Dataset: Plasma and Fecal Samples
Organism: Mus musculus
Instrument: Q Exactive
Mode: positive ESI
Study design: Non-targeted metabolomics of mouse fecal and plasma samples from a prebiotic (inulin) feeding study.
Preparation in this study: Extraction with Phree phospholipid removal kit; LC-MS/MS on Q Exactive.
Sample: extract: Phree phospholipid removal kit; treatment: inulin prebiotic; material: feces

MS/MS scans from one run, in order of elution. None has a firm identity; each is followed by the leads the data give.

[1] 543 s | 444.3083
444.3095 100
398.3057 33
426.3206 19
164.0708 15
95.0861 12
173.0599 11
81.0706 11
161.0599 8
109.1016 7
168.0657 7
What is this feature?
Tentative composition C27H42NO4+.
Assigned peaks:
- 81.0706 C6H9+
- 95.0861 C7H11+
- 109.1016 C8H13+
- 161.0599 C10H9O2+
- 164.0708 C9H10NO2+
- 168.0657 C8H10NO3+
- 173.0599 C11H9O2+
- 398.3057 C26H40NO2+ (CH2O2 lost)
- 444.3095 C27H42NO4+ precursor
Ranked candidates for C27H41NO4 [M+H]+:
- CCC=CCC=CCC=CCCCCCCCCNC(Cc1ccc(O)c(O)c1)C(=O)O (in silico), p=0.10
- none of these, p=0.90

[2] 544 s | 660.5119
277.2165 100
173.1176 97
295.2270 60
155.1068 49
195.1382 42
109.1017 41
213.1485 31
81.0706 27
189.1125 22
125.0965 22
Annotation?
Fragments with one fitting formula: 125.0965 C8H13O+, 109.1017 C8H13+, 81.0706 C6H9+. Tentative formulas, best first: C40H71NO4P+, score 0.20.

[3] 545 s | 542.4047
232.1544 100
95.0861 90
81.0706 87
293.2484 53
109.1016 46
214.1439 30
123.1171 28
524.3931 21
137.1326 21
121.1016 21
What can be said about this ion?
Tentative composition C30H56NO7+. This spectrum alone may not be enough to confirm it.
Assigned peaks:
- 81.0706 C6H9+
- 95.0861 C7H11+
- 109.1016 C8H13+
- 121.1016 C9H13+
- 123.1171 C9H15+
- 137.1326 C10H17+
- 214.1439 C11H20NO3+
- 232.1544 C11H22NO4+
- 293.2484 C19H33O2+
- 524.3931 C30H54NO6+ (H2O lost)

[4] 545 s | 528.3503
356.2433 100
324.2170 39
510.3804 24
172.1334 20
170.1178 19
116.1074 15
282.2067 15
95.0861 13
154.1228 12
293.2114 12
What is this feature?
Fragments with one fitting formula: 116.1074 C6H14NO+, 95.0861 C7H11+.

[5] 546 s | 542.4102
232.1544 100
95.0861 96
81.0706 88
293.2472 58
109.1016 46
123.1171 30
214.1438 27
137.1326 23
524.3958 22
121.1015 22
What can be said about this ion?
Tentative formulas, best first: C27H62NO5P2+, score 0.76. If C27H62NO5P2+: fragments: 293.2472 C19H33O2+, 137.1326 C10H17+, 123.1171 C9H15+, 121.1015 C9H13+, 109.1016 C8H13+, 95.0861 C7H11+, 81.0706 C6H9+.

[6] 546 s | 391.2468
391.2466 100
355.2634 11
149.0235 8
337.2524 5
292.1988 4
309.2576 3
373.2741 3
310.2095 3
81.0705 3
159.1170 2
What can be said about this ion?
C21H36NaO5+; most likely C21H36O5 as [M+Na]+. No structure assigned.
Assigned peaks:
- 81.0705 C6H9+
- 149.0235 C8H5O3+
- 159.1170 C12H15+
- 391.2466 C21H36NaO5+ precursor

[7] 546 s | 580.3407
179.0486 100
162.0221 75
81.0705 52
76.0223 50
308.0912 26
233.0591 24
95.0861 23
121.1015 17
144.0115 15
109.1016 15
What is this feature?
Tentative composition C30H50N3O6S+. Class: Carboxylic acids and derivatives.
Assigned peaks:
- 76.0223 C2H6NS+
- 81.0705 C6H9+
- 95.0861 C7H11+
- 109.1016 C8H13+
- 121.1015 C9H13+
- 144.0115 C5H6NO2S+
- 162.0221 C5H8NO3S+

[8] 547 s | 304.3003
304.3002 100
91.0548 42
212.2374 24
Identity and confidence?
Benzododecinium, CCCCCCCCCCCC[N+](C)(C)Cc1ccccc1 or a close isomer (C21H38N, [M]+). Class: Benzene and substituted derivatives.
Assigned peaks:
- 91.0548 C7H7+
- 212.2374 C14H30N+ (C7H8 lost)
- 304.3002 C21H38N+ precursor
Ranked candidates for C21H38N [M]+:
- Benzododecinium, CCCCCCCCCCCC[N+](C)(C)Cc1ccccc1, p=0.97
- none of these, p=0.03

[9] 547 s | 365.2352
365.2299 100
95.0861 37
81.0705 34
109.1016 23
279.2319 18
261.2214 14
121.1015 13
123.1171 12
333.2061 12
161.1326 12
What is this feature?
Fragments with one fitting formula: 161.1326 C12H17+, 123.1171 C9H15+, 121.1015 C9H13+, 109.1016 C8H13+, 95.0861 C7H11+, 81.0705 C6H9+. Tentative formulas, best first: C18H37O5S+, score 0.17.

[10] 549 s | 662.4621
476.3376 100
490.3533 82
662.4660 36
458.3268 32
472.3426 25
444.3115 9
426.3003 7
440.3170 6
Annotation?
Tentative formulas, best first: C38H64NO8+, score 0.83. If right, neutral C38H63NO8, [M+H]+. If C38H64NO8+: assigned ions: 490.3533 C29H48NO5+, 476.3376 C28H46NO5+, 472.3426 C29H46NO4+, 458.3268 C28H44NO4+, 444.3115 C27H42NO4+, 440.3170 C28H42NO3+, 426.3003 C27H40NO3+.

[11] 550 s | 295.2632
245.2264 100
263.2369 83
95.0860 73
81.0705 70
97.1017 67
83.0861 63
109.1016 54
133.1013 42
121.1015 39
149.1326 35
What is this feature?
C19H35O2+; most likely C19H34O2 as [M+H]+. No structure assigned. Class: Fatty Acyls.
Assigned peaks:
- 81.0705 C6H9+
- 83.0861 C6H11+
- 95.0860 C7H11+
- 97.1017 C7H13+
- 109.1016 C8H13+
- 121.1015 C9H13+
- 133.1013 C10H13+
- 149.1326 C11H17+
- 245.2264 C18H29+ (CH6O2 lost)
- 263.2369 C18H31O+ (CH4O lost)

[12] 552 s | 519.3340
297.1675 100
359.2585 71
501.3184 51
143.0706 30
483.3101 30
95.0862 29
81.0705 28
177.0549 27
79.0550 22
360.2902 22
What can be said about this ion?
Fragments with one fitting formula: 95.0862 C7H11+, 81.0705 C6H9+, 79.0550 C6H7+.

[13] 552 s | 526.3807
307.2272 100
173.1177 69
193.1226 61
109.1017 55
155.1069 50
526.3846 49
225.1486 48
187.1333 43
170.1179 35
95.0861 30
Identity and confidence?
Fragments with one fitting formula: 109.1017 C8H13+, 95.0861 C7H11+.

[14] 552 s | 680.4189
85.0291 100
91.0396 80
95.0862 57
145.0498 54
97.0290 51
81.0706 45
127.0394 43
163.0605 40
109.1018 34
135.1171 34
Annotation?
Tentative composition C33H62NO13+.
Assigned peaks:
- 81.0706 C6H9+
- 85.0291 C4H5O2+
- 91.0396 C3H7O3+
- 95.0862 C7H11+
- 97.0290 C5H5O2+
- 109.1018 C8H13+
- 127.0394 C6H7O3+
- 135.1171 C10H15+
- 145.0498 C6H9O4+
- 163.0605 C6H11O5+

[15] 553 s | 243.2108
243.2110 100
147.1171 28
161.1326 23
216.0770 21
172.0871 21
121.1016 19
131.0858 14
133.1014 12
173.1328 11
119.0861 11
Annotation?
Tentative composition C18H27+.
Assigned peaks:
- 119.0861 C9H11+
- 121.1016 C9H13+
- 131.0858 C10H11+
- 133.1014 C10H13+
- 147.1171 C11H15+ (C7H12 lost)
- 161.1326 C12H17+ (C6H10 lost)
- 173.1328 C13H17+ (C5H10 lost)
- 243.2110 C18H27+ precursor

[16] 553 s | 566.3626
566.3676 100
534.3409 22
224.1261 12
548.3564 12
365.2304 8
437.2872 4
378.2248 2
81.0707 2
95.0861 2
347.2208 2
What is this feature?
Fragments with one fitting formula: 95.0861 C7H11+, 81.0707 C6H9+.

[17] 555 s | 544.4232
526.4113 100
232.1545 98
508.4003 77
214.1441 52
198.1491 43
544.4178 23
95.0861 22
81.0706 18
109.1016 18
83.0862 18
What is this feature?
Mass differences fit H2O to 526.4113. Tentative formulas, best first: C30H58NO7+, score 0.85. If right, neutral C30H57NO7, [M+H]+. If C30H58NO7+: peaks explained: 526.4113 C30H56NO6+, 508.4003 C30H54NO5+, 232.1545 C11H22NO4+, 214.1441 C11H20NO3+, 198.1491 C11H20NO2+, 109.1016 C8H13+, 95.0861 C7H11+, 83.0862 C6H11+, 81.0706 C6H9+.

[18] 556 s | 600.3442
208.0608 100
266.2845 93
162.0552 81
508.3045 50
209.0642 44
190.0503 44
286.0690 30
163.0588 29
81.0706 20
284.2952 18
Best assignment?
Fragments with one fitting formula: 81.0706 C6H9+.

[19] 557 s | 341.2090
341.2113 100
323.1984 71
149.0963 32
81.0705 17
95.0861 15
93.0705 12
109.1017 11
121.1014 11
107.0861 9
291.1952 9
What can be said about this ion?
Tentative composition C20H30NaO3+. This ion alone may not settle the call.
Assigned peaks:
- 81.0705 C6H9+
- 93.0705 C7H9+
- 95.0861 C7H11+
- 107.0861 C8H11+
- 109.1017 C8H13+
- 121.1014 C9H13+
- 149.0963 C10H13O+
- 323.1984 C20H28NaO2+ (H2O lost)
- 341.2113 C20H30NaO3+ precursor

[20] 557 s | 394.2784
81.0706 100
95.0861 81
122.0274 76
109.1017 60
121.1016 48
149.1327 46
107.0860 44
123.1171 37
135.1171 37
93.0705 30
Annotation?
Tentatively S-geranylgeranyl-cysteine, CC(C)=CCCC(C)=CCCC(C)=CCCC(C)=CCSCC(N)C(=O)O (C23H39NO2S, [M+H]+). Class: Prenol lipids.
Assigned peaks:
- 81.0706 C6H9+
- 93.0705 C7H9+
- 95.0861 C7H11+
- 107.0860 C8H11+
- 109.1017 C8H13+
- 121.1016 C9H13+
- 122.0274 C3H8NO2S+
- 123.1171 C9H15+
- 135.1171 C10H15+
- 149.1327 C11H17+
Ranked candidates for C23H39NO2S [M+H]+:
- S-geranylgeranyl-cysteine, CC(C)=CCCC(C)=CCCC(C)=CCCC(C)=CCSCC(N)C(=O)O, p=0.59
- CC(C)=CCCC(C)=CCC(C=C(C)CCC=C(C)C)SCC(N)C(=O)O, p=0.06
- CC(C)=CCCC(C)=CCCC(C)=CCCC(C)=CCNC(CS)C(=O)O, p=0.05
- CC(C)=CCCC(C)=CCCC(C)=CCCC(C)=CCOC(=O)C(N)CS, p=0.03
- none of these, p=0.27

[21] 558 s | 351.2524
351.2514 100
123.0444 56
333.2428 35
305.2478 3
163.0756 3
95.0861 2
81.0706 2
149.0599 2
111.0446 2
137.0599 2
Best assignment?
Tentative composition C21H35O4+. This spectrum alone may not be enough to confirm it.
Assigned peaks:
- 123.0444 C7H7O2+
- 163.0756 C10H11O2+
- 305.2478 C20H33O2+ (CH2O2 lost)
- 333.2428 C21H33O3+ (H2O lost)
- 351.2514 C21H35O4+ precursor

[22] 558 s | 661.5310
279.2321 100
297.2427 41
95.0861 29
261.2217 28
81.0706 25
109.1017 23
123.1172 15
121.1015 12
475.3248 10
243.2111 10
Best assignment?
Fragments with one fitting formula: 123.1172 C9H15+, 121.1015 C9H13+, 109.1017 C8H13+, 95.0861 C7H11+, 81.0706 C6H9+. Tentative formulas, best first: C43H69N2O3+, score 0.19; C36H74N2O6P+, score 0.10.

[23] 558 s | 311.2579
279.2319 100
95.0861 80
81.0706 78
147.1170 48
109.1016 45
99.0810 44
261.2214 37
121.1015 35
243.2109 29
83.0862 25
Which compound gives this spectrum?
A weak lead: FA 18:2;O methyl ester, C19H34O3, [M+H]+.
Assigned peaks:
- 81.0706 C6H9+
- 83.0862 C6H11+
- 95.0861 C7H11+
- 99.0810 C6H11O+
- 109.1016 C8H13+
- 121.1015 C9H13+
- 147.1170 C11H15+
- 243.2109 C18H27+ (CH8O3 lost)
- 261.2214 C18H29O+ (CH6O2 lost)
- 279.2319 C18H31O2+ (CH4O lost)

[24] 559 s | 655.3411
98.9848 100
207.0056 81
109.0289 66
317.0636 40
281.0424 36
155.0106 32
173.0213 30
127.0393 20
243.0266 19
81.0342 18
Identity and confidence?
A weak lead: PI 21:1, C30H55O13P, [M+H]+.
Assigned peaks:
- 81.0342 C5H5O+
- 98.9848 H4O4P+
- 109.0289 C6H5O2+
- 127.0393 C6H7O3+
- 155.0106 C3H8O5P+
- 173.0213 C3H10O6P+
- 207.0056 C6H8O6P+
- 243.0266 C6H12O8P+
- 281.0424 C9H14O8P+
- 317.0636 C9H18O10P+

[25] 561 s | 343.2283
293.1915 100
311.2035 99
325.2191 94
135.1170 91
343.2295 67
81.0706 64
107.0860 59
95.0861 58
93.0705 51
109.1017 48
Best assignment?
Tentative composition C19H35O3S+.
Assigned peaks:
- 81.0706 C6H9+
- 93.0705 C7H9+
- 95.0861 C7H11+
- 107.0860 C8H11+
- 109.1017 C8H13+
- 135.1170 C10H15+
- 311.2035 C18H31O2S+ (CH4O lost)
- 325.2191 C19H33O2S+ (H2O lost)
- 343.2295 C19H35O3S+ precursor

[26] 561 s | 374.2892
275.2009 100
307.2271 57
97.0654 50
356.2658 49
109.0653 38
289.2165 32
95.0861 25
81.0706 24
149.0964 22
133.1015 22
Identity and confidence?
C20H40NO5+; most likely C20H36O5 as [M+NH4]+. No structure assigned.
Assigned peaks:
- 81.0706 C6H9+
- 95.0861 C7H11+
- 97.0654 C6H9O+
- 109.0653 C7H9O+
- 133.1015 C10H13+
- 149.0964 C10H13O+
- 275.2009 C18H27O2+ (C2H13NO3 lost)
- 289.2165 C19H29O2+ (CH11NO3 lost)
- 307.2271 C19H31O3+ (CH9NO2 lost)

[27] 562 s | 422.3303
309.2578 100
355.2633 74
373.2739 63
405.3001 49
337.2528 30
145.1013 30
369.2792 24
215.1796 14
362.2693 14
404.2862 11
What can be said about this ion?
Fragments with one fitting formula: 145.1013 C11H13+.

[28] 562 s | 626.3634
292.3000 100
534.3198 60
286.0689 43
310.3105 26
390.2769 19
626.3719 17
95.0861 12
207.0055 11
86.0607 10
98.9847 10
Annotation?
Fragments with one fitting formula: 95.0861 C7H11+, 86.0607 C4H8NO+.

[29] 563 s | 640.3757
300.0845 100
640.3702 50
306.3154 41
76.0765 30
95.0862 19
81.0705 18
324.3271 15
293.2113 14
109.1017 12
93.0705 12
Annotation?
Fragments with one fitting formula: 109.1017 C8H13+, 95.0862 C7H11+, 93.0705 C7H9+, 81.0705 C6H9+, 76.0765 C3H10NO+.

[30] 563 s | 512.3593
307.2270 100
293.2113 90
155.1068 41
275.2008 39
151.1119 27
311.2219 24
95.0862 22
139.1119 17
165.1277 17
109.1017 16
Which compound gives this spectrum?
Tentative formulas, best first: C28H50NO7+, score 0.79. If C28H50NO7+: assigned ions: 311.2219 C18H31O4+, 307.2270 C19H31O3+, 293.2113 C18H29O3+, 275.2008 C18H27O2+, 165.1277 C11H17O+, 155.1068 C9H15O2+, 151.1119 C10H15O+, 139.1119 C9H15O+, 109.1017 C8H13+, 95.0862 C7H11+.

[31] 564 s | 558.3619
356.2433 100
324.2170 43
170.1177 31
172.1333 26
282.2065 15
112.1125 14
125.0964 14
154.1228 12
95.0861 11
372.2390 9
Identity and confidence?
Fragments with one fitting formula: 112.1125 C7H14N+, 95.0861 C7H11+. Tentative formulas, best first: C29H52NO9+, score 0.24.

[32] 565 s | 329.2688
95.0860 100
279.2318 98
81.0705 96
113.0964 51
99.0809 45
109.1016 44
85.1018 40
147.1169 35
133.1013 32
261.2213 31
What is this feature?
A weak lead: FA 18:1;O2 methyl ester, C19H36O4, [M+H]+.
Assigned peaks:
- 81.0705 C6H9+
- 85.1018 C6H13+
- 95.0860 C7H11+
- 99.0809 C6H11O+
- 109.1016 C8H13+
- 113.0964 C7H13O+
- 133.1013 C10H13+
- 147.1169 C11H15+
- 261.2213 C18H29O+ (CH8O3 lost)
- 279.2318 C18H31O2+ (CH6O2 lost)

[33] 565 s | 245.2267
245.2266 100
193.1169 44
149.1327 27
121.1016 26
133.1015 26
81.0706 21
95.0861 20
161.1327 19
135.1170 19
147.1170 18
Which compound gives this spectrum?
Fragments with one fitting formula: 161.1327 C12H17+, 149.1327 C11H17+, 147.1170 C11H15+, 135.1170 C10H15+, 133.1015 C10H13+, 121.1016 C9H13+, 95.0861 C7H11+, 81.0706 C6H9+.

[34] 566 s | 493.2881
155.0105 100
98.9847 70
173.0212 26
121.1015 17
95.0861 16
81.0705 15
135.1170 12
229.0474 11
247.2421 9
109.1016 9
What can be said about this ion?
Fragments with one fitting formula: 135.1170 C10H15+, 121.1015 C9H13+, 109.1016 C8H13+, 95.0861 C7H11+, 81.0705 C6H9+.
